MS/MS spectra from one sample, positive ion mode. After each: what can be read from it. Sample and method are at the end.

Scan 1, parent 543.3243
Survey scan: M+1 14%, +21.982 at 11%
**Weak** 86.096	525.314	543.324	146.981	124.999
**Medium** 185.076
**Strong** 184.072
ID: Tentatively the lipid LPC 20:5 or its isomer PC O-20:5 (C28H48NO7P, [M+H]+). What was isolated is the M+1 isotope of that ion. Elutes at 1.6 min. CE 27.

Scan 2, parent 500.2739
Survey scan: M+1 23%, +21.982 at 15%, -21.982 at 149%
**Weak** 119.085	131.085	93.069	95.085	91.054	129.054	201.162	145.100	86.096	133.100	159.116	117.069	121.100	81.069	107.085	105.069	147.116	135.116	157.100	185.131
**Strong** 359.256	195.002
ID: Ion formula C25H43NO7P+; adduct and structure open. Likely class: Glycerophospholipids. This scan alone may not settle the call. Elutes at 1.7 min. CE 27.
Peaks:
- m/z 81.069 C6H9+
- m/z 86.096 C5H12N+
- m/z 91.054 C7H7+
- m/z 93.069 C7H9+
- m/z 95.085 C7H11+
- m/z 105.069 C8H9+
- m/z 107.085 C8H11+
- m/z 117.069 C9H9+
- m/z 119.085 C9H11+
- m/z 121.100 C9H13+
- m/z 129.054 C6H9O3+
- m/z 131.085 C10H11+
- m/z 133.100 C10H13+
- m/z 135.116 C10H15+
- m/z 145.100 C11H13+
- m/z 147.116 C11H15+
- m/z 157.100 C12H13+
- m/z 159.116 C12H15+
- m/z 185.131 C14H17+
- m/z 201.162 C15H21+
- m/z 359.256 C23H35O3+

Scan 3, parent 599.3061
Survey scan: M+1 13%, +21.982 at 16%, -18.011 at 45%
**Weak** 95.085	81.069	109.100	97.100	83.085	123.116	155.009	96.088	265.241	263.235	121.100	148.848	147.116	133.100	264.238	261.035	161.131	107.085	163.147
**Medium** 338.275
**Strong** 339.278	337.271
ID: By mass alone: 95.085 C7H11+, 81.069 C6H9+. Elutes at 1.7 min. CE 27.

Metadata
Species: Helicoverpa armigera
Instrument: Thermo Fusion Tribrid Orbitrap
Treatment: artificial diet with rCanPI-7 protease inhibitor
Medium: artificial diet
Method: positive mode
Material: whole larvae
Time: early response (0.5-6 h)
This injection: sample source: Early
Project: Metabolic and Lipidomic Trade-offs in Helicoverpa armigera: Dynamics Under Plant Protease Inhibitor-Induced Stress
